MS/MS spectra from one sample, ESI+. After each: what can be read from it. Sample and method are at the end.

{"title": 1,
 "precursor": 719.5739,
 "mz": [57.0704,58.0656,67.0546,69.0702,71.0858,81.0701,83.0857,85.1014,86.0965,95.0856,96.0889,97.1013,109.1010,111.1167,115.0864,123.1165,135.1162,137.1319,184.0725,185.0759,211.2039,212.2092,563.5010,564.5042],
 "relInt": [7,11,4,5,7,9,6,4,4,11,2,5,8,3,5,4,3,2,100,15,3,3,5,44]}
Low-mass fragments fit 115.0864 C5H11N2O+, 109.1010 C8H13+, 97.1013 C7H13+, 95.0856 C7H11+, 83.0857 C6H11+, 81.0701 C6H9+, 71.0858 C5H11+, 69.0702 C5H9+, 58.0656 C3H8N+, 57.0704 C4H9+. RT 24.4 min.

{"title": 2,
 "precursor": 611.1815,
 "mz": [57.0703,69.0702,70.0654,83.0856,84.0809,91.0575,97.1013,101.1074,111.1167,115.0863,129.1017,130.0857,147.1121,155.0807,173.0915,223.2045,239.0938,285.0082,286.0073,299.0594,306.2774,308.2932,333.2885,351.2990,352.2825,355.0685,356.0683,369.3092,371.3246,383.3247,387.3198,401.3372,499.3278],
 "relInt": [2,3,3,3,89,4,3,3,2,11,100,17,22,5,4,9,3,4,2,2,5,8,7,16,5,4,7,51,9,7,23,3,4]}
Low-mass fragments fit 147.1121 C6H15N2O2+, 130.0857 C6H12NO2+, 129.1017 C6H13N2O+, 115.0863 C5H11N2O+, 84.0809 C5H10N+. Possible markers: 84.0809 (lysine or pipecolate immonium). RT 24.5 min.

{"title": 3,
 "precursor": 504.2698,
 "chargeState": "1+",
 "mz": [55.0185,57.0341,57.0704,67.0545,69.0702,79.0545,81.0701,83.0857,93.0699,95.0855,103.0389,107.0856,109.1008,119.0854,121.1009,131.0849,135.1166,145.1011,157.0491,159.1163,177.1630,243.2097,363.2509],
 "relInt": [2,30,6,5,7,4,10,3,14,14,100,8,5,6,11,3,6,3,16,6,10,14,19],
 "label": ["","C3H5O+","C4H9+","C5H7+","C5H9+","","C6H9+","","C7H9+","C7H11+","C4H7O3+","C8H11+","C8H13+","C9H11+","C9H13+","","C10H15+","","C7H9O4+","C12H15+","C13H21+","C18H27+","C22H35O4+"]}
Ion formula probably C24H43NO8P+. Likely class: Glycerophospholipids. Confidence 0.81. RT 24.6 min.

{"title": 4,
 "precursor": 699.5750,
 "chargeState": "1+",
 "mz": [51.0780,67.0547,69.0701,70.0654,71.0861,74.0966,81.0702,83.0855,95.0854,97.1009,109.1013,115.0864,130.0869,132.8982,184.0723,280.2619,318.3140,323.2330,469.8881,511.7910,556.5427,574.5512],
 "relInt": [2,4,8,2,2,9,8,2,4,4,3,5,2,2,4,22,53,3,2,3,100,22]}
Low-mass fragments fit 81.0702 C6H9+, 74.0966 C4H12N+, 69.0701 C5H9+. RT 24.6 min.

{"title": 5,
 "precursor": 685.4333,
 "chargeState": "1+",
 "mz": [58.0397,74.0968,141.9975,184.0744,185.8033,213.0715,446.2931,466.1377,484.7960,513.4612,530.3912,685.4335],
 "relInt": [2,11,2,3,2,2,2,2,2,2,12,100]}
The ion is C42H63NaO4P+. This ion alone may not settle the call. RT 24.7 min.

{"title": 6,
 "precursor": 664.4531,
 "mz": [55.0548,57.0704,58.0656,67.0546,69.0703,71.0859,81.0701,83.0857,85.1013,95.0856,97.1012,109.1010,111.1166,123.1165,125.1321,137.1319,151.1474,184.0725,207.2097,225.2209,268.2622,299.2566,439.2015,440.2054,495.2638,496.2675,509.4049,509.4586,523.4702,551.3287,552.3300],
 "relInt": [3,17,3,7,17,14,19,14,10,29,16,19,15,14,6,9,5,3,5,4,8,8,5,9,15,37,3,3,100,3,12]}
Ion formula probably C42H64O4P+. The selected precursor is its M+1 isotope peak. Confidence 0.64. RT 24.7 min.

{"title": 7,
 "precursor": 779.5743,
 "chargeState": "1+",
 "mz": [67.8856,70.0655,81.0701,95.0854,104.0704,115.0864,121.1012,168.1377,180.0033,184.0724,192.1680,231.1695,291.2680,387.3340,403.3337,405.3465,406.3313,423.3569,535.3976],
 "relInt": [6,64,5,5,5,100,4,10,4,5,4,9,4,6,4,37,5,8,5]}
Low-mass fragments fit 168.1377 C10H18NO+, 115.0864 C5H11N2O+, 81.0701 C6H9+, 70.0655 C4H8N+. Possible markers: 70.0655 (proline immonium). RT 24.8 min.

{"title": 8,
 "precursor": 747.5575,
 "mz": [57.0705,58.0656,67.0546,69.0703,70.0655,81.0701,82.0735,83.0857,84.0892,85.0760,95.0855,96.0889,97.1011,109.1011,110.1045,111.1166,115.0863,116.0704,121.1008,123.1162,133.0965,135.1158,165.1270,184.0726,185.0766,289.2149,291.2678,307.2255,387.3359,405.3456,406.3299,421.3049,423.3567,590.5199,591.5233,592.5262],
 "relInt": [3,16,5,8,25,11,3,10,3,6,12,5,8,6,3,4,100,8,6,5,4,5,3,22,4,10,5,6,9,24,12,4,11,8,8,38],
 "label": ["","C3H8N+","C5H7+","C5H9+","C4H8N+","C6H9+","","C6H11+","","C4H9N2+","C7H11+","","C7H13+","C8H13+","","","C5H11N2O+","C5H10NO2+","C9H13+","C9H15+","","C10H15+","","C5H15NO4P+","","C19H29O2+","C20H35O+","C19H31O3+","C25H43N2O+","C25H45N2O2+","C25H44NO3+","","C25H47N2O3+","","",""]}
Ion formula probably C40H80N2O8P+. This ion alone may not settle the call. Confidence 0.62. RT 24.9 min.

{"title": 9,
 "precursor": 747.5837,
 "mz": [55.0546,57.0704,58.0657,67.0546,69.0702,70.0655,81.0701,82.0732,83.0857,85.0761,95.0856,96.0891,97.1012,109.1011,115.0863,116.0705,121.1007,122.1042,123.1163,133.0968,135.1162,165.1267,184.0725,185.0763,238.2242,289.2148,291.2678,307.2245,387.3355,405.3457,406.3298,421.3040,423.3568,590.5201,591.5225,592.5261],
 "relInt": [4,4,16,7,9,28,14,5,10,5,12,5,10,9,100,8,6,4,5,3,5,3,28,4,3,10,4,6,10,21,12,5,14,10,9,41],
 "label": ["C4H7+","","C3H8N+","C5H7+","C5H9+","C4H8N+","C6H9+","","C6H11+","C4H9N2+","C7H11+","","C7H13+","C8H13+","C5H11N2O+","C5H10NO2+","C9H13+","","C9H15+","","C10H15+","","C9H12O4+•","","","C19H29O2+","C20H35O+","","C25H43N2O+","C25H45N2O2+","C25H44NO3+","C24H41N2O4+","C25H47N2O3+","","",""]}
Ion formula probably C44H79N2O7+. Confidence 0.81. RT 25.0 min.

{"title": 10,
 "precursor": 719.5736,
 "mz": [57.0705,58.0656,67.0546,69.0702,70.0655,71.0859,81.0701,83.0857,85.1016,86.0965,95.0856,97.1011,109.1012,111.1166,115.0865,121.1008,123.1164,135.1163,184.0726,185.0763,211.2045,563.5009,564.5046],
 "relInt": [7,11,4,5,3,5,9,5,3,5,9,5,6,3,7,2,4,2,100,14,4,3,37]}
Low-mass fragments fit 115.0865 C5H11N2O+, 109.1012 C8H13+, 97.1011 C7H13+, 95.0856 C7H11+, 86.0965 C5H12N+, 83.0857 C6H11+, 81.0701 C6H9+, 71.0859 C5H11+, 69.0702 C5H9+, 58.0656 C3H8N+. RT 25.0 min.

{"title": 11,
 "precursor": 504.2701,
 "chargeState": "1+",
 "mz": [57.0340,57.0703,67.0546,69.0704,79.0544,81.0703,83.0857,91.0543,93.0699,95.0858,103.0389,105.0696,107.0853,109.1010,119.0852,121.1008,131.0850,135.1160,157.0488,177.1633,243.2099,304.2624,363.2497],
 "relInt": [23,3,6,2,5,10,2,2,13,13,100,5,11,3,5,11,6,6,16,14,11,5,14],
 "label": ["C3H5O+","","C5H7+","","C6H7+","C6H9+","","","C7H9+","C7H11+","C4H7O3+","C8H9+","C8H11+","","C9H11+","C9H13+","C10H11+","C10H15+","C7H9O4+","C13H21+","C18H27+","C20H34NO+",""]}
Ion formula probably C24H43NO8P+. Likely class: Glycerophospholipids. Confidence 0.81. RT 25.1 min.

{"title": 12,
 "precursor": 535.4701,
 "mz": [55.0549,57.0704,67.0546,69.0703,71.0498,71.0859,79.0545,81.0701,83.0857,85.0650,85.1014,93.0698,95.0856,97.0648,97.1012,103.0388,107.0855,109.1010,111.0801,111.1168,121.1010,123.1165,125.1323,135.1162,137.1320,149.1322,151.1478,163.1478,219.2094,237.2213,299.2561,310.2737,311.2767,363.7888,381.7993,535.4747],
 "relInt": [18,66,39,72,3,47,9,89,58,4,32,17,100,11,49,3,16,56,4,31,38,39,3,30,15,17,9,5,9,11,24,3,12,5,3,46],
 "label": ["C4H7+","C4H9+","C5H7+","C5H9+","","C5H11+","C6H7+","C6H9+","C6H11+","","C6H13+","C7H9+","C7H11+","C6H9O+","C7H13+","","C8H11+","C8H13+","","C8H15+","C9H13+","C9H15+","","C10H15+","C10H17+","C11H17+","C11H19+","C12H19+","C16H27+","C16H29O+","","","","","","C34H63O4+ (precursor)"]}
C34H63O4+; most likely C34H64O5 as [M+H-H2O]+. No structure assigned. Likely class: Glycerolipids. Confidence 0.81. RT 25.1 min.

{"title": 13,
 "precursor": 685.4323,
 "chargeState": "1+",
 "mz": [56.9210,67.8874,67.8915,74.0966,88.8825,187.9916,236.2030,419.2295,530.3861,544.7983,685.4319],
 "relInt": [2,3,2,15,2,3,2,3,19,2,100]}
The ion is C42H63NaO4P+. This ion alone may not settle the call. RT 25.1 min.

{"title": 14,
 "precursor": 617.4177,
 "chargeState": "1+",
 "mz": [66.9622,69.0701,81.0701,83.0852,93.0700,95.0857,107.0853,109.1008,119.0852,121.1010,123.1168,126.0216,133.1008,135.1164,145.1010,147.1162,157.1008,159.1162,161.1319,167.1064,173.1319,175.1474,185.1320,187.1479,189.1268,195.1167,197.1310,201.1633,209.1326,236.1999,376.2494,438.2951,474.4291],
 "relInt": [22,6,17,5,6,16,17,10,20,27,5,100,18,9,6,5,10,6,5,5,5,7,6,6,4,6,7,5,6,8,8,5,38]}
Ion formula probably C40H57O5+. This spectrum alone may not be enough to confirm it. Some main peaks are unassigned, so the spectrum may be mixed. RT 25.1 min.

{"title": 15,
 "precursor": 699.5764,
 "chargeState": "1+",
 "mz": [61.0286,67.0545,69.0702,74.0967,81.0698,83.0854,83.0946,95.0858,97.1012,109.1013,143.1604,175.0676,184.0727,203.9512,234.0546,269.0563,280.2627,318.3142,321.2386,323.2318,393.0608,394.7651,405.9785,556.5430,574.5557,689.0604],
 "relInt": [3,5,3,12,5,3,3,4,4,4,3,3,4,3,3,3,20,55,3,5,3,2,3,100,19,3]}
Low-mass fragments fit 74.0967 C4H12N+. Formula candidates: C40H80N2O5P+ 0.19. RT 25.2 min.

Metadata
Species: Arcticibacterium luteifluviistationis
MS platform: Q Exactive Plus
Preparation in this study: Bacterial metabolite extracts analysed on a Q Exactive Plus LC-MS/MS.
Material: bacterial metabolite extract
Setting: Wadden Sea isolate
Data set: microbeMASST submission MPI Bremen
